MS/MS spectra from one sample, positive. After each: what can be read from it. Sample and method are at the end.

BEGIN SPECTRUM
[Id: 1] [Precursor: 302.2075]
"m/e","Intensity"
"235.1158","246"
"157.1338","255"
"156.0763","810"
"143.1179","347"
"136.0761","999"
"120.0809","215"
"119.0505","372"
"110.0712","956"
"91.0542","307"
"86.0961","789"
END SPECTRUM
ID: C14H28N3O4+; most likely C14H27N3O4 as [M+H]+. No structure assigned. This scan alone may not settle the call. RT 3.4 min.
Structure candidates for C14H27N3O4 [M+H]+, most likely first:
  Ala-Leu-Val, CC(C)CC(NC(=O)C(C)N)C(=O)NC(C(=O)O)C(C)C: 0.11
  Ala-Ile-Val, CCC(C)C(NC(=O)C(C)N)C(=O)NC(C(=O)O)C(C)C: 0.10
  Leu-Ala-Val, CC(C)CC(N)C(=O)NC(C)C(=O)NC(C(=O)O)C(C)C: 0.03
  none of these: 0.76
Assigned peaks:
  m/z 157.1338 C8H17N2O+
  m/z 156.0763 C6H10N3O2+
  m/z 143.1179 C7H15N2O+
  m/z 136.0761 C8H10NO+
  m/z 120.0809 C8H10N+
  m/z 110.0712 C5H8N3+
  m/z 91.0542 C7H7+
  m/z 86.0961 C5H12N+

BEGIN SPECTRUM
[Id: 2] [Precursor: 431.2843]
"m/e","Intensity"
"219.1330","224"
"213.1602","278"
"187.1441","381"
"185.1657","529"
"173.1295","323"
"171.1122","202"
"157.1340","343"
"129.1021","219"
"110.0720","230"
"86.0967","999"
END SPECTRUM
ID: Small ions: 157.1340 C8H17N2O+, 86.0967 C5H12N+. Possible markers: 86.0967 (leucine or isoleucine immonium). RT 3.5 min.

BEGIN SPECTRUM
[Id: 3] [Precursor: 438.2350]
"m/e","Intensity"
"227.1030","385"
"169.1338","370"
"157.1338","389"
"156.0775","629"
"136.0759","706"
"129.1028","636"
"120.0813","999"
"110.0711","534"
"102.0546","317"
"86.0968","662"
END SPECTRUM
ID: Ion formula probably C20H32N5O6+. RT 3.5 min.
Assigned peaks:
  m/z 227.1030 C10H15N2O4+
  m/z 169.1338 C9H17N2O+
  m/z 157.1338 C8H17N2O+
  m/z 156.0775 C6H10N3O2+
  m/z 136.0759 C8H10NO+
  m/z 129.1028 C6H13N2O+
  m/z 120.0813 C8H10N+
  m/z 110.0711 C5H8N3+
  m/z 102.0546 C4H8NO2+
  m/z 86.0968 C5H12N+

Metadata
Organism: Kyphosus
MS platform: maXis
Study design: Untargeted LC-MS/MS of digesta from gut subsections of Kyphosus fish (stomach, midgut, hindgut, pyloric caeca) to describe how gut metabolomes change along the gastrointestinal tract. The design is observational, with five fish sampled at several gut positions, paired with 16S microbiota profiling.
Method: polar C18, ESI positive, DDA, maXis HD
Extract: 50% MeOH/H2O
Gut section: hindgut 2
Material: gut digesta
Project: Fishgut Samples from Kona June 2019
